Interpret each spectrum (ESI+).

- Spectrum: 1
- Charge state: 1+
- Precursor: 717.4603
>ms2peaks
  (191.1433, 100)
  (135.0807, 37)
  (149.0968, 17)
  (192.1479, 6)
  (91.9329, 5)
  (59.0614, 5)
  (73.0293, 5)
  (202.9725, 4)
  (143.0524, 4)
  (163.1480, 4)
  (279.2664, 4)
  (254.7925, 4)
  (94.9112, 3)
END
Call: Likely Antioxidant TH-1790, Cc1cc(C(C)(C)C)c(O)c(C)c1Cn1c(=O)n(Cc2c(C)cc(C(C)(C)C)c(O)c2C)c(=O)n(Cc2c(C)cc(C(C)(C)C)c(O)c2C)c1=O (C42H57N3O6, [M+NH4]+). Retention 332 s.
Ranked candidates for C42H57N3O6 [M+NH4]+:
- Antioxidant TH-1790, Cc1cc(C(C)(C)C)c(O)c(C)c1Cn1c(=O)n(Cc2c(C)cc(C(C)(C)C)c(O)c2C)c(=O)n(Cc2c(C)cc(C(C)(C)C)c(O)c2C)c1=O (80%)
- not listed (20%)
Peaks:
- 59.0614 = C2H7N2+
- 73.0293 = C3H5O2+
- 135.0807 = C9H11O+
- 149.0968 = C10H13O+
- 163.1480 = C12H19+
- 191.1433 = C13H19O+ (piece *Cc1c(C)cc(C(C)(C)C)c(O)c1C)

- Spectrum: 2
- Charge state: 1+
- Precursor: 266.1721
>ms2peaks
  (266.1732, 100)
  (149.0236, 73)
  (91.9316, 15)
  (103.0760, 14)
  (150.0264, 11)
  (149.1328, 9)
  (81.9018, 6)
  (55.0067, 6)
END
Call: Ion formula C13H25NNaO3+; adduct and structure open. Another ion of the same compound would help confirm this. Retention 317 s.

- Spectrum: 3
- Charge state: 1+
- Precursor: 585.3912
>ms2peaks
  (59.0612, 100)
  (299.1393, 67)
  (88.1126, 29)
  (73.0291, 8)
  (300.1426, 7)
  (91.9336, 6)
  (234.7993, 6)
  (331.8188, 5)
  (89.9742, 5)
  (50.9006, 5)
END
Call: Small ions: 88.1126 C5H14N+, 73.0291 C3H5O2+, 59.0612 C2H7N2+. Retention 327 s.

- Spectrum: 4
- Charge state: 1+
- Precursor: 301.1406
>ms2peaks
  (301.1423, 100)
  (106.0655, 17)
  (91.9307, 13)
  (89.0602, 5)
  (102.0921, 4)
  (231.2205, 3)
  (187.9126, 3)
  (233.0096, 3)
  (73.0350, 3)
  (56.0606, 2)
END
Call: Small ions: 106.0655 C7H8N+, 89.0602 C4H9O2+. Often a marker: 89.0602 (polyethylene glycol unit); isomers are possible. Retention 318 s.

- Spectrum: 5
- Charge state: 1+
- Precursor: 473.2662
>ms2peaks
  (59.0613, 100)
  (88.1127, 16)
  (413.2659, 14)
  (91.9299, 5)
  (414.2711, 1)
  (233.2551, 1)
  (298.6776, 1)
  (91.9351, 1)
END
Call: Small ions: 88.1127 C5H14N+, 59.0613 C2H7N2+. Candidate ion formulas, none certain: C23H41N2O6S+, score 0.08. Retention 328 s.

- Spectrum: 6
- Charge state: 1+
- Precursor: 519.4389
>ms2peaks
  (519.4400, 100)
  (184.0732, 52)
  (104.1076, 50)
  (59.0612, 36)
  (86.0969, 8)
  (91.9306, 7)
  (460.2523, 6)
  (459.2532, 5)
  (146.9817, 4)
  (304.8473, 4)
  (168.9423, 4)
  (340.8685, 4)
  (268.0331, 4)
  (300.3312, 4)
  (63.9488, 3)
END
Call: Small ions: 104.1076 C5H14NO+, 86.0969 C5H12N+, 59.0612 C2H7N2+. Often a marker: 104.1076 (choline); isomers are possible. Retention 318 s.

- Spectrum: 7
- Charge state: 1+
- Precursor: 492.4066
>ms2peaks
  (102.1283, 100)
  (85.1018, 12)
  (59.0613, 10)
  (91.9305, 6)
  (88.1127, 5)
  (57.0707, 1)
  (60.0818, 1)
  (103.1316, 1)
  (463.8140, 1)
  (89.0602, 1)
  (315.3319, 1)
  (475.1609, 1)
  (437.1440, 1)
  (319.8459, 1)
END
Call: Tentative composition C30H54NO4+. Retention 324 s.
Peaks:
- 85.1018 = C6H13+

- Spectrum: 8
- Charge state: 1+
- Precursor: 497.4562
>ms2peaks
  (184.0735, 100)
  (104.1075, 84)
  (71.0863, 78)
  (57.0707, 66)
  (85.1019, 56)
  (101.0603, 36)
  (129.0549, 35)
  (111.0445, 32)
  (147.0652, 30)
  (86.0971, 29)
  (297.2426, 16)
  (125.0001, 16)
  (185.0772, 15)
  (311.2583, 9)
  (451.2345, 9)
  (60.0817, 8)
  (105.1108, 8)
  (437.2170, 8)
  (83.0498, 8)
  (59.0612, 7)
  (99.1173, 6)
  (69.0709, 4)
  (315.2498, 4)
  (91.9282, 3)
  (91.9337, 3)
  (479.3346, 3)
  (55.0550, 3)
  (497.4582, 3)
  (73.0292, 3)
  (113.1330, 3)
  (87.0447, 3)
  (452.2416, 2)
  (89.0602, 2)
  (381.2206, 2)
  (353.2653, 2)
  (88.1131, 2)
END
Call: Small ions: 104.1075 C5H14NO+, 99.1173 C7H15+, 86.0971 C5H12N+, 85.1019 C6H13+, 71.0863 C5H11+, 60.0817 C3H10N+, 59.0612 C2H7N2+, 57.0707 C4H9+. Often a marker: 104.1075 (choline); isomers are possible. Retention 319 s.

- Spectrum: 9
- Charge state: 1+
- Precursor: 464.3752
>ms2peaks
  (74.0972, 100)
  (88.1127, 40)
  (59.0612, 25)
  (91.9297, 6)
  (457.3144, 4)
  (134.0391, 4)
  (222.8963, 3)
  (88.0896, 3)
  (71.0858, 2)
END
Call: Tentative composition C28H50NO4+. A better scan would help confirm this. Retention 323 s.
Peaks:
- 74.0972 = C4H12N+
- 88.1127 = C5H14N+

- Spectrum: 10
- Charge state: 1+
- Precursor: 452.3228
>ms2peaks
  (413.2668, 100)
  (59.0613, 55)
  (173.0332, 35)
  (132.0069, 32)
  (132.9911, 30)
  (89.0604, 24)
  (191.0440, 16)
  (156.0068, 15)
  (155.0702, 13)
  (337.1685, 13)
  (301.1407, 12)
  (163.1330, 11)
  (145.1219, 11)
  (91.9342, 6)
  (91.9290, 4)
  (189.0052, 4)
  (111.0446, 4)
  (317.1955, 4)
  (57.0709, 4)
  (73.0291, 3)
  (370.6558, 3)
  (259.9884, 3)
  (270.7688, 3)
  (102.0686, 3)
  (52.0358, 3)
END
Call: Ion formula C22H46NO8+; adduct and structure open. A better scan would help confirm this. Much of the strong signal is not assigned to this ion. Retention 331 s.

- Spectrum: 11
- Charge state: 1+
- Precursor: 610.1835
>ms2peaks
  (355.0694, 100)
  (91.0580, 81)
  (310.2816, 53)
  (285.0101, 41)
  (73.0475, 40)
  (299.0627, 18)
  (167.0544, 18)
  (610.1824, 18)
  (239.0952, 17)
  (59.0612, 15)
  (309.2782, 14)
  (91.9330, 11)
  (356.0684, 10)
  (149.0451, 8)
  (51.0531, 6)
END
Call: Reads as siloxane background ion. Retention 320 s.

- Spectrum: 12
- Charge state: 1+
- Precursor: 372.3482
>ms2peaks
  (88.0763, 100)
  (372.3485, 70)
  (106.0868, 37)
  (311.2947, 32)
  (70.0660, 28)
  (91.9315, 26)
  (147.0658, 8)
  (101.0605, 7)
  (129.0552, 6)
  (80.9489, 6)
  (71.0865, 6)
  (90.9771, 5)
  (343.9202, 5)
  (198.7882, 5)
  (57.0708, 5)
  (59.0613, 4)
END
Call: Tentative composition C22H46NO3+. Retention 323 s.
Ranked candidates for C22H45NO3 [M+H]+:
- N,N-bis(2-hydroxyethyl)octadecanamide, CCCCCCCCCCCCCCCCCC(=O)N(CCO)CCO (14%)
- 2-(2-hydroxyethylamino)ethyl octadecanoate, CCCCCCCCCCCCCCCCCC(=O)OCCNCCO (4%)
- not listed (82%)
Peaks:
- 57.0708 = C4H9+
- 70.0660 = C4H8N+
- 71.0865 = C5H11+
- 88.0763 = C4H10NO+
- 101.0605 = C5H9O2+
- 106.0868 = C4H12NO2+
- 129.0552 = C6H9O3+
- 311.2947 = C20H39O2+
- 372.3485 = precursor

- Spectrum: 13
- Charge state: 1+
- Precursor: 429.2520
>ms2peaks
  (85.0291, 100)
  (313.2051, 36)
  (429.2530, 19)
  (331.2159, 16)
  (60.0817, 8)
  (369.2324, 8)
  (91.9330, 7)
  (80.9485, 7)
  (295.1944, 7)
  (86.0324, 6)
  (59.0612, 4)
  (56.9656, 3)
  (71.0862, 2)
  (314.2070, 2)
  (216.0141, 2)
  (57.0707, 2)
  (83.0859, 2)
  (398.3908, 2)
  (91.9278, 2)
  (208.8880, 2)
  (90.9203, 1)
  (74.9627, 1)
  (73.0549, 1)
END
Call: Small ions: 85.0291 C4H5O2+, 60.0817 C3H10N+. Often a marker: 85.0291 (the acylcarnitine marker); isomers are possible. Candidate ion formulas, none certain: C28H33N2O2+, score 0.10. Retention 316 s.

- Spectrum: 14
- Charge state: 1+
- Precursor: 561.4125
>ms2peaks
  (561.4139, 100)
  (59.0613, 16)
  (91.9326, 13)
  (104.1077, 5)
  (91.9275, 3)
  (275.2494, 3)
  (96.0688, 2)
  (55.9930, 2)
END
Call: Small ions: 104.1077 C5H14NO+, 59.0613 C2H7N2+. Often a marker: 104.1077 (choline); isomers are possible. Retention 334 s.

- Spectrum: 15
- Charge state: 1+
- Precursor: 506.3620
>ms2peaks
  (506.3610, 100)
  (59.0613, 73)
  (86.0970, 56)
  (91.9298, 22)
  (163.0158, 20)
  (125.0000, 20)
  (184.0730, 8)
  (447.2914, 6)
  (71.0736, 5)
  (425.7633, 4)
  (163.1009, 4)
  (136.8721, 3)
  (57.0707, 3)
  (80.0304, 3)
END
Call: Tentative composition C26H53NO6P+. Likely class: Glycerophospholipids. A better scan would help confirm this. Retention 322 s.
Peaks:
- 57.0707 = C4H9+
- 86.0970 = C5H12N+
- 125.0000 = C2H6O4P+
- 163.0158 = C5H8O4P+
- 184.0730 = C5H15NO4P+
- 447.2914 = C23H44O6P+
- 506.3610 = precursor

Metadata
Sample origin: Homo sapiens
Mass spectrometer: Q-Exactive
Preparation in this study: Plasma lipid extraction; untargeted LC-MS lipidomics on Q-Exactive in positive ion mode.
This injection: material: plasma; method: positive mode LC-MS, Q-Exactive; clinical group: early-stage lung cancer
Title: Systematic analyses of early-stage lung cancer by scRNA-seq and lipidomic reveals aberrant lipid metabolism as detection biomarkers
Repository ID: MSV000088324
